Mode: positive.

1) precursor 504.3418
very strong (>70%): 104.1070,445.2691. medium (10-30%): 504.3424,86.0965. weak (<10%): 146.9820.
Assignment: A weak lead: LPC O-16:0, C24H52NO6P, [M+Na]+. (p = 0.64).
Assigned peaks: 86.0965 C5H12N+ | 104.1070 C5H14NO+ | 146.9820 C2H5NaO4P+ | 445.2691 C21H43NaO6P+ | 504.3424 C24H52NNaO6P+ (precursor)

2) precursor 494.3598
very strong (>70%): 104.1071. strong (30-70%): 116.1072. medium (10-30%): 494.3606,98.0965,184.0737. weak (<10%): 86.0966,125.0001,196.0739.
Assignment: Ion formula probably C25H53NO6P+. Likely class: Glycerophospholipids. (p = 0.81).
Assigned peaks: 86.0966 C5H12N+ | 98.0965 C6H12N+ | 104.1071 C5H14NO+ | 116.1072 C6H14NO+ | 125.0001 C2H6O4P+ | 184.0737 C5H15NO4P+ | 494.3606 C25H53NO6P+ (precursor)

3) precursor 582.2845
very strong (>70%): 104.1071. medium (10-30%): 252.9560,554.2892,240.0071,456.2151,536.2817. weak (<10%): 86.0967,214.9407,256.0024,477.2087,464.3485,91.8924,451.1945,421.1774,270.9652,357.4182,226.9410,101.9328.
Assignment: Small ions: 104.1071 C5H14NO+, 86.0967 C5H12N+.

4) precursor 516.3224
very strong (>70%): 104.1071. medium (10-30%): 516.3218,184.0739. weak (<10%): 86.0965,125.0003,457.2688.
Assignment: Formula candidates: C30H47NO4P+ (84% of fragment height). The first would be C30H46NO4P as [M+H]+. If C30H47NO4P+: main product ions: 184.0739 C5H15NO4P+, 125.0003 C2H6O4P+, 104.1071 C5H14NO+, 86.0965 C5H12N+.

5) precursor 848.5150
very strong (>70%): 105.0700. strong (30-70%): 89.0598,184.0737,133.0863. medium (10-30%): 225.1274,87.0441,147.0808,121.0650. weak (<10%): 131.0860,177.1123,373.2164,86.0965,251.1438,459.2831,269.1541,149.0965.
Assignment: Small ions: 133.0863 C6H13O3+, 131.0860 C10H11+, 121.0650 C8H9O+, 105.0700 C8H9+, 89.0598 C4H9O2+, 87.0441 C4H7O2+, 86.0965 C5H12N+.

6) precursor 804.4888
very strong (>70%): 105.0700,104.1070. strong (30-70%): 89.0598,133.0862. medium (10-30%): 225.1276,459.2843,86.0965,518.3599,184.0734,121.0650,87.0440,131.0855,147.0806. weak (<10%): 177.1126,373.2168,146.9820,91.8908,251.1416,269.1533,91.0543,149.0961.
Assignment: Ion formula probably C44H70NO12+. This scan alone may not settle the call. (p = 0.74).
Assigned peaks: 87.0440 C4H7O2+ | 105.0700 C8H9+ | 121.0650 C8H9O+ | 131.0855 C10H11+ | 147.0806 C10H11O+ | 184.0734 C9H12O4+• | 225.1276 C16H17O+ | 269.1533 C18H21O2+ | 373.2168 C26H29O2+ | 459.2843 C23H41NO8+• | 518.3599 C31H50O6+•

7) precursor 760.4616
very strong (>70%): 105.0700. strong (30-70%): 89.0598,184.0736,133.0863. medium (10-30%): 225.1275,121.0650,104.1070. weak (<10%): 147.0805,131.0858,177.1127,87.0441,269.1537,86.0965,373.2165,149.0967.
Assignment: Small ions: 133.0863 C6H13O3+, 131.0858 C10H11+, 121.0650 C8H9O+, 105.0700 C8H9+, 104.1070 C5H14NO+, 89.0598 C4H9O2+, 87.0441 C4H7O2+, 86.0965 C5H12N+.

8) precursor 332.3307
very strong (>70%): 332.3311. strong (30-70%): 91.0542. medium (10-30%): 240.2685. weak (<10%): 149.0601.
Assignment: Tentatively Benzyl-dimethyl-tetradecylammonium, CCCCCCCCCCCCCC[N+](C)(C)Cc1ccccc1 or a related isomer (C23H42N, [M]+). Likely class: Benzene and substituted derivatives. (p = 0.66).
Chance of each structure for C23H42N [M]+: Benzyl-dimethyl-tetradecylammonium, CCCCCCCCCCCCCC[N+](C)(C)Cc1ccccc1: 0.66 | something else: 0.34
Assigned peaks: 91.0542 C7H7+ | 240.2685 C16H34N+ | 332.3311 C23H42N+ (precursor)

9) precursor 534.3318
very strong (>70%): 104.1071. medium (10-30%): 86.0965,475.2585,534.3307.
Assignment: Probably LPC O-17:0, C25H54NO6P, as [M+K]+. This ion alone may not settle the call. (p = 0.74).
Assigned peaks: 86.0965 C5H12N+ | 104.1071 C5H14NO+ | 475.2585 C22H45KO6P+ | 534.3307 C25H54KNO6P+ (precursor)

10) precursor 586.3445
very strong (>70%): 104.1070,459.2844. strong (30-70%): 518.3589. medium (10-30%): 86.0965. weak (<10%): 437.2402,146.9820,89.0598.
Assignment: Small ions: 104.1070 C5H14NO+, 86.0965 C5H12N+.

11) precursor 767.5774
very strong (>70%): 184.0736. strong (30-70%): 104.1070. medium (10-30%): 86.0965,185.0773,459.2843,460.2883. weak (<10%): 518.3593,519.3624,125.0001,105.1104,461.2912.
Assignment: The ion is C44H81NO7P+. Likely class: Glycerophospholipids. The selected precursor is its M+1 isotope peak. (p = 0.97).

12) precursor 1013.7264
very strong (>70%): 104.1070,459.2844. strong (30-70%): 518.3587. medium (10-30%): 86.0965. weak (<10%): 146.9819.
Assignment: A weak lead: LPC O-17:0, C25H54NO6P, [2M+Na]+. This ion alone may not settle the call. (p = 0.69).
Assigned peaks: 86.0965 C5H12N+ | 104.1070 C5H14NO+ | 518.3587 C25H54NNaO6P+

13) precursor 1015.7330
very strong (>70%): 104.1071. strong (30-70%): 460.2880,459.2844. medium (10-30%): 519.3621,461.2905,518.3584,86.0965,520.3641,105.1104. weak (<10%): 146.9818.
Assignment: Small ions: 104.1071 C5H14NO+, 86.0965 C5H12N+.

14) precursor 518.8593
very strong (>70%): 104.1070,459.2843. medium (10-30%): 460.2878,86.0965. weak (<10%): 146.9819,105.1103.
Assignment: Small ions: 104.1070 C5H14NO+, 86.0965 C5H12N+.

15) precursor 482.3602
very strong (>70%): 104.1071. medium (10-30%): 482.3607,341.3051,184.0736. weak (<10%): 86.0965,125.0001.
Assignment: Probably LPC O-16:0, C24H52NO6P, as [M+H]+. (p = 0.83).
Assigned peaks: 86.0965 C5H12N+ | 104.1071 C5H14NO+ | 125.0001 C2H6O4P+ | 184.0736 C5H15NO4P+ | 341.3051 C21H41O3+ | 482.3607 C24H53NO6P+ (precursor)

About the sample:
Instrument: Q Exactive
Preparation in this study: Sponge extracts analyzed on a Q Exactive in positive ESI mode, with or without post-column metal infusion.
Material: sponge extract
Method: positive mode, Fe/Cu/Zn infusion
Dataset: 06102022 QE pos-mode
Tags: sponge, metal, halogen
